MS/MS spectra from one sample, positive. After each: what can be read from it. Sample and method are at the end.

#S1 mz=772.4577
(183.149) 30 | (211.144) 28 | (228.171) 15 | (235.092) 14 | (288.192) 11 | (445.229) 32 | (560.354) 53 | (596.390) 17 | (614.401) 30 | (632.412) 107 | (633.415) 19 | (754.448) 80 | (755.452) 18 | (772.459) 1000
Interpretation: Losses from the precursor: H2O to 754.448. Retention 2.6 min.

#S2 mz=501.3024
(102.091) 63 (C5H12NO+) | (115.087) 91 (C5H11N2O+) | (183.149) 387 (C10H19N2O+) | (211.144) 523 (C11H19N2O2+) | (228.134) 83 (C10H18N3O3+) | (228.171) 1000 (C11H22N3O2+) | (229.174) 72 | (274.139) 89 (C11H20N3O5+) | (299.135) 130 (C12H19N4O5+) | (322.212) 63 (C17H28N3O3+ (loss of C5H13N3O4)) | (339.239) 71 (C17H31N4O3+ (loss of C5H10N2O4)) | (353.182) 66 (C16H25N4O5+ (loss of C6H16N2O2)) | (371.192) 69 (C16H27N4O6+ (loss of C6H14N2O)) | (466.266) 93 (C22H36N5O6+ (loss of H2O + NH3))
Interpretation: Tentative composition C22H41N6O7+. Retention 2.6 min.

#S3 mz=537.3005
(199.180) 9 (C11H23N2O+) | (213.123) 13 (C10H17N2O3+) | (227.175) 6 (C12H23N2O2+) | (250.152) 37 (C11H21N3NaO2+) | (261.144) 8 (C11H21N2O5+) | (293.113) 8 | (421.217) 64 (C17H30N6NaO5+ (loss of C6H12O2)) | (422.219) 7 | (436.253) 27 (C19H35N5NaO5+ (loss of C4H7NO2)) | (465.243) 81 (C19H34N6NaO6+ (loss of C4H8O)) | (466.246) 11 | (493.274) 122 (C21H38N6NaO6+ (loss of C2H4O)) | (494.277) 21 | (537.301) 1000 (precursor)
Interpretation: Tentative composition C23H42N6NaO7+. Retention 2.7 min.

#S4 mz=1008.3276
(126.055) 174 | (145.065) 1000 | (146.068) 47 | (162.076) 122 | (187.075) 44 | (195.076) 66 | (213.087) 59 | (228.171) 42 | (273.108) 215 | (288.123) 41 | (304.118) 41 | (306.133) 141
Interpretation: Low-mass fragments fit 162.076 C6H12NO4+, 126.055 C6H8NO2+. Retention 2.7 min.

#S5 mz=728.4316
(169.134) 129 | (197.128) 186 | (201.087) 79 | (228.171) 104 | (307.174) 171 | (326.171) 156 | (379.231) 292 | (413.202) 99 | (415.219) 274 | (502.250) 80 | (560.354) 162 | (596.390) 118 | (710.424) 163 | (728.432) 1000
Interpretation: Losses from the precursor: C5H8O4 to 596.390. Tentative formulas, best first: C36H62N3O12+ 0.76; C35H59N7NaO8+ 0.13. The first would be C36H61N3O12 as [M+H]+. Assuming C36H62N3O12+: fragment formulas: 596.390 C31H54N3O8+, 560.354 C27H50N3O9+, 413.202 C17H33O11+, 326.171 C15H24N3O5+, 228.171 C11H22N3O2+, 201.087 C8H13N2O4+, 197.128 C10H17N2O2+, 169.134 C9H17N2O+. Retention 2.7 min.

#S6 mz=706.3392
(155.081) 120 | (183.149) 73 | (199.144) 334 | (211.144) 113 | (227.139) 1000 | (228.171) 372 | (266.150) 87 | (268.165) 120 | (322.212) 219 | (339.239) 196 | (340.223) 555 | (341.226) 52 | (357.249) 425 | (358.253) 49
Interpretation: Low-mass fragments fit 155.081 C7H11N2O2+. Tentative formulas, best first: C32H48N7O11+ 0.08. Retention 2.7 min.

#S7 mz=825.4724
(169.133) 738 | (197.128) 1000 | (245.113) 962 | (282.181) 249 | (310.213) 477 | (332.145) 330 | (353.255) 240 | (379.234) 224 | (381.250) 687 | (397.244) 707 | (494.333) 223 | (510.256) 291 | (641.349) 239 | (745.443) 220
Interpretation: Low-mass fragments fit 169.133 C9H17N2O+. Retention 2.8 min.

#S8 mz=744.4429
(130.097) 40 (C5H12N3O+) | (174.124) 45 (C7H16N3O2+) | (242.186) 28 (C12H24N3O2+) | (244.166) 18 (C11H22N3O3+) | (288.191) 32 (C13H26N3O4+) | (356.254) 29 (C18H34N3O4+) | (622.405) 23 (C33H56N3O8+ (loss of C7H6O2)) | (682.443) 29 (C39H60N3O7+ (loss of CH2O3)) | (700.453) 105 (C39H62N3O8+ (loss of CO2)) | (701.455) 27 | (708.423) 19 (C40H58N3O8+ (loss of 2 H2O)) | (726.432) 147 (C40H60N3O9+ (loss of H2O)) | (727.436) 47 | (744.443) 1000 (precursor)
Interpretation: Tentative composition C40H62N3O10+. Retention 2.8 min.

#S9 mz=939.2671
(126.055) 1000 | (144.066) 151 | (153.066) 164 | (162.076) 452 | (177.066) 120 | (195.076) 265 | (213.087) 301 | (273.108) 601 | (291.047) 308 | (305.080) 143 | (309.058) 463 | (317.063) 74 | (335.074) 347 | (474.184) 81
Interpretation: Low-mass fragments fit 162.076 C6H12NO4+, 153.066 C7H9N2O2+, 144.066 C6H10NO3+, 126.055 C6H8NO2+. Retention 2.8 min.

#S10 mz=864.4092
(115.087) 48 (C5H11N2O+) | (183.149) 246 (C10H19N2O+) | (211.144) 340 (C11H19N2O2+) | (228.171) 1000 (C11H22N3O2+) | (229.174) 56 | (288.155) 70 (C12H22N3O5+) | (313.150) 62 (C13H21N4O5+) | (339.239) 62 (C17H31N4O3+) | (356.218) 53 (C17H30N3O5+) | (385.208) 52 | (426.234) 48 | (480.281) 182 | (498.292) 141 | (515.318) 48
Interpretation: Tentative composition C38H58N9O14+. Retention 2.8 min.

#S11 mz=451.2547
(116.070) 140 (C5H10NO2+) | (120.081) 288 (C8H10N+) | (159.113) 242 (C7H15N2O2+) | (166.086) 253 (C9H12NO2+) | (187.108) 465 (C8H15N2O3+) | (204.048) 126 | (247.053) 337 | (265.154) 471 (C14H21N2O3+ (loss of C8H14N2O3)) | (268.165) 430 (C13H22N3O3+ (loss of C9H13NO3)) | (274.077) 165 | (275.085) 1000 | (276.088) 160 | (303.133) 124 (C16H19N2O4+ (loss of C6H16N2O2)) | (338.205) 224
Interpretation: Tentative composition C22H35N4O6+. Retention 2.9 min.

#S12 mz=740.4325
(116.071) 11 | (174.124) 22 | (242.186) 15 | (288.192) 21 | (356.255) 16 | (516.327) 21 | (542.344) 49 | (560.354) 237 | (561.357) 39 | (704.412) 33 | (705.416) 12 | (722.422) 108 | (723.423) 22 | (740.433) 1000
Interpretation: Losses from the precursor: H2O to 722.422, 2 H2O to 704.412. Low-mass fragments fit 174.124 C7H16N3O2+. Tentative formulas, best first: C37H62N3O12+ 0.16. Retention 2.9 min.

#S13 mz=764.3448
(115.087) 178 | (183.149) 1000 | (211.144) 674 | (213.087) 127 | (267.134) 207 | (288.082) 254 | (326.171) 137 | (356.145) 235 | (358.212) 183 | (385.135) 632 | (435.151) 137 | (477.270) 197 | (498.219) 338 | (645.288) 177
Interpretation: Low-mass fragments fit 115.087 C5H11N2O+. Retention 2.9 min.

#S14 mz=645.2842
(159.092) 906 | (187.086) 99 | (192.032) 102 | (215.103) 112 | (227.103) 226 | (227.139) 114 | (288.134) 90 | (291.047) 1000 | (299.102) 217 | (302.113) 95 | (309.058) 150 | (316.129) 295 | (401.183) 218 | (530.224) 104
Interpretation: Low-mass fragments fit 159.092 C10H11N2+. Possible markers: 159.092 (tryptophan immonium). Retention 2.9 min.

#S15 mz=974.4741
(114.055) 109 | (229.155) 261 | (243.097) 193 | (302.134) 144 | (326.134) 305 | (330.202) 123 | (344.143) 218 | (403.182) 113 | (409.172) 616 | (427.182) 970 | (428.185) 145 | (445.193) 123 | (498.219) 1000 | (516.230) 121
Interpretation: Low-mass fragments fit 114.055 C5H8NO2+. Retention 2.9 min.

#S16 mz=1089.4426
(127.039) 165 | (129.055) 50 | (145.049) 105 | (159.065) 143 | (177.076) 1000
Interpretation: Low-mass fragments fit 159.065 C7H11O4+, 145.049 C6H9O4+, 127.039 C6H7O3+. Retention 2.9 min.

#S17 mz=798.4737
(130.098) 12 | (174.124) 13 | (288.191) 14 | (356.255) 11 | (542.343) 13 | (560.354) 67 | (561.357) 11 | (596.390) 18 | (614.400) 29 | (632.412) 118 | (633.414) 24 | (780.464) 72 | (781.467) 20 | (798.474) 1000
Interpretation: Losses from the precursor: H2O to 780.464. Low-mass fragments fit 174.124 C7H16N3O2+, 130.098 C5H12N3O+. Retention 2.9 min.

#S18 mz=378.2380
(120.081) 295 (C8H10N+) | (166.086) 72 (C9H12NO2+) | (185.165) 1000 (C10H21N2O+ (loss of C10H11NO3)) | (186.168) 65 | (213.160) 250 (C11H21N2O2+ (loss of C9H11NO2)) | (219.149) 204 (C13H19N2O+ (loss of C7H13NO3)) | (233.165) 180 (C14H21N2O+ (loss of C6H11NO3)) | (247.144) 41 (C14H19N2O2+ (loss of C6H13NO2)) | (257.103) 58 | (258.107) 83 | (265.155) 85 (C14H21N2O3+ (loss of C6H11NO)) | (279.170) 62 (C15H23N2O3+ (loss of C5H9NO))
Interpretation: [M+H]+ of C20H31N3O4; a weak lead is Ile-Val-Phe, CCC(C)C(N)C(=O)NC(C(=O)NC(Cc1ccccc1)C(=O)O)C(C)C or something close to it. Retention 3.0 min.
Candidates for C20H31N3O4 [M+H]+, with the chance of each: Ile-Val-Phe, CCC(C)C(N)C(=O)NC(C(=O)NC(Cc1ccccc1)C(=O)O)C(C)C, p=0.12; Leu-Val-Phe, CC(C)CC(N)C(=O)NC(C(=O)NC(Cc1ccccc1)C(=O)O)C(C)C, p=0.10; Val-Leu-Phe, CC(C)CC(NC(=O)C(N)C(C)C)C(=O)NC(Cc1ccccc1)C(=O)O, p=0.07; Val-Ile-Phe, CCC(C)C(NC(=O)C(N)C(C)C)C(=O)NC(Cc1ccccc1)C(=O)O, p=0.06; something else, p=0.65

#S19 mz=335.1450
(115.075) 82 (C6H11O2+) | (120.081) 97 (C8H10N+) | (130.086) 53 (C6H12NO2+) | (147.113) 47 (C6H15N2O2+ (loss of C8H12OS2)) | (150.091) 75 (C9H12NO+ (loss of C5H15NO2S2)) | (161.045) 90 (C7H13S2+ (loss of C7H14N2O3)) | (174.091) 236 (C11H12NO+ (loss of C3H15NO2S2)) | (175.095) 62 | (176.071) 319 (C10H10NO2+ (loss of C4H17NOS2)) | (177.074) 72 | (189.040) 1000 (C8H13OS2+ (loss of C6H14N2O2)) | (272.114) 597 (C13H22NOS2+ (loss of CH5NO2)) | (273.117) 45 | (335.145) 856 (precursor)
Interpretation: [M+H]+ of C14H26N2O3S2; best candidate, uncertain: Lipoyllysine, NC(CCCCNC(=O)CCCCC1CCSS1)C(=O)O. Retention 3.0 min.
Candidates for C14H26N2O3S2 [M+H]+, with the chance of each: Lipoyllysine, NC(CCCCNC(=O)CCCCC1CCSS1)C(=O)O, p=0.68; something else, p=0.32

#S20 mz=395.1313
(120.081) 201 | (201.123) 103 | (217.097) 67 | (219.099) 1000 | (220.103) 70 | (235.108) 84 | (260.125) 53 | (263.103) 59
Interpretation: Losses from the precursor: C6H8O6 to 219.099. Low-mass fragments fit 120.081 C8H10N+. Possible markers: 120.081 (phenylalanine immonium). Retention 3.0 min.

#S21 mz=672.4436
(116.071) 18 (C5H10NO2+) | (159.092) 42 (C10H11N2+) | (174.124) 18 (C7H16N3O2+) | (197.117) 59 (C11H17O3+) | (215.139) 19 (C10H19N2O3+) | (231.097) 21 (C9H15N2O5+) | (288.192) 18 (C13H26N3O4+) | (329.161) 47 (C17H21N4O3+) | (356.254) 18 (C18H34N3O4+) | (622.406) 93 (C34H52N7O4+ (loss of CH6O2)) | (636.423) 24 (C35H54N7O4+ (loss of 2 H2O)) | (654.432) 122 (C35H56N7O5+ (loss of H2O)) | (655.426) 33 | (672.443) 1000 (precursor)
Interpretation: Tentative composition C35H58N7O6+. Retention 3.0 min.

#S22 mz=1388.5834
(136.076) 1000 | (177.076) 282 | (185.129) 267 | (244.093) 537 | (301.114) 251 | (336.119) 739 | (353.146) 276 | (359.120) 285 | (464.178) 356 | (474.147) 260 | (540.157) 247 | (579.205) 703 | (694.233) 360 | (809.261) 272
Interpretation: Low-mass fragments fit 136.076 C8H10NO+. Possible markers: 136.076 (tyrosine immonium). Retention 3.0 min.

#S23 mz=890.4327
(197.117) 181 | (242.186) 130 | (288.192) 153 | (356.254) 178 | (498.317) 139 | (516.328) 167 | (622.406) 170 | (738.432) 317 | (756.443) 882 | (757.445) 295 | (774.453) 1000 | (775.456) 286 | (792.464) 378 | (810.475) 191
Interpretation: Losses from the precursor: SO3 to 810.475. Retention 3.1 min.

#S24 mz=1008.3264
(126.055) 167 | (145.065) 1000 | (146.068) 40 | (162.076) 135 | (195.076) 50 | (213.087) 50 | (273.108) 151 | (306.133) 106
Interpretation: Low-mass fragments fit 162.076 C6H12NO4+, 126.055 C6H8NO2+. Retention 3.1 min.

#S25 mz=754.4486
(120.011) 40 | (130.097) 20 | (174.124) 18 | (197.117) 16 (C11H17O3+) | (288.192) 22 | (356.254) 19 | (446.287) 21 (C24H41NNaO5+) | (560.354) 15 (C30H51NNaO7+ (loss of C11H14O3)) | (596.391) 57 (C34H55NNaO6+ (loss of C7H10O4)) | (704.411) 86 | (718.428) 29 | (736.438) 125 (C41H63NNaO9+ (loss of H2O)) | (737.440) 37 | (754.448) 1000 (precursor)
Interpretation: Tentative composition C41H65NNaO10+. Retention 3.1 min.

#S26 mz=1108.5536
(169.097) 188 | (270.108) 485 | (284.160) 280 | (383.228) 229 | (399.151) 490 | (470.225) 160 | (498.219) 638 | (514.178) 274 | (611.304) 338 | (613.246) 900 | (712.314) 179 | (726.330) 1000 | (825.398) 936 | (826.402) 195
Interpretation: Low-mass fragments fit 169.097 C8H13N2O2+. Retention 3.1 min.

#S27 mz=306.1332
(102.055) 52 (C4H8NO2+) | (120.081) 139 (C8H10N+ (loss of C8H10O5)) | (128.062) 156 (C10H8+•) | (143.085) 596 (C11H11+ (loss of C5H9NO5)) | (145.065) 884 (C10H9O+ (loss of C6H11NO4)) | (157.032) 76 | (166.086) 161 (C9H12NO2+ (loss of C7H8O3)) | (174.058) 275 | (187.075) 1000 (C12H11O2+ (loss of C4H9NO3)) | (188.078) 66 | (192.069) 228 | (205.086) 51 (C12H13O3+ (loss of C4H7NO2)) | (260.164) 68 | (288.159) 55
Interpretation: Ion C16H20NO5+, likely [M+H]+ of C16H19NO5; structure open. Retention 3.1 min.

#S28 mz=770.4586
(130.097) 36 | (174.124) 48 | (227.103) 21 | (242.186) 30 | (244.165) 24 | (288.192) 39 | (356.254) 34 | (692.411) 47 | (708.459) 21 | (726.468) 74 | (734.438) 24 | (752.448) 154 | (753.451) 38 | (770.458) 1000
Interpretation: Losses from the precursor: H2O to 752.448, 2 H2O to 734.438, CO2 to 726.468, C6H6 to 692.411. Low-mass fragments fit 174.124 C7H16N3O2+, 130.097 C5H12N3O+. Retention 3.2 min.

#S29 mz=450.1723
(129.102) 58 (C6H13N2O+) | (161.045) 89 | (189.040) 945 | (262.140) 48 | (272.114) 1000 | (273.117) 77 | (317.134) 54 (C14H25N2O2S2+ (loss of C4H7NO4)) | (335.146) 334 (C14H27N2O3S2+ (loss of C4H5NO3)) | (345.130) 160 (C15H25N2O3S2+ (loss of C3H7NO3)) | (390.152) 77 (C16H28N3O4S2+ (loss of C2H4O2)) | (391.129) 51 | (415.135) 51 (C18H27N2O5S2+ (loss of H2O + NH3)) | (432.161) 93 (C18H30N3O5S2+ (loss of H2O)) | (450.172) 452 (precursor)
Interpretation: Ion C18H32N3O6S2+, likely [M+H]+ of C18H31N3O6S2; structure open. Class: Carboxylic acids and derivatives. Retention 3.2 min.
Candidates for C18H31N3O6S2 [M+H]+, with the chance of each: NC(CC(=O)O)C(=O)NC(CCCCNC(=O)CCCCC1CCSS1)C(=O)O, p=0.17; NC(CCCCNC(=O)CCCCC1CCSS1)C(=O)NC(CC(=O)O)C(=O)O (in silico), p=0.11; something else, p=0.72

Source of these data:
Source: Streptomyces sp.
Acquired on: Q Exactive
Study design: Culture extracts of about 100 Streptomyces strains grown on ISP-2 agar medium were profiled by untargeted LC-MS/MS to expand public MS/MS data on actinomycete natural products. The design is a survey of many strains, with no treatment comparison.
Run details: material: culture extract; time: 14 days; method: C18 reversed phase, positive mode DDA, Q Exactive; medium: ISP-2 agar; extract: methanol
Project: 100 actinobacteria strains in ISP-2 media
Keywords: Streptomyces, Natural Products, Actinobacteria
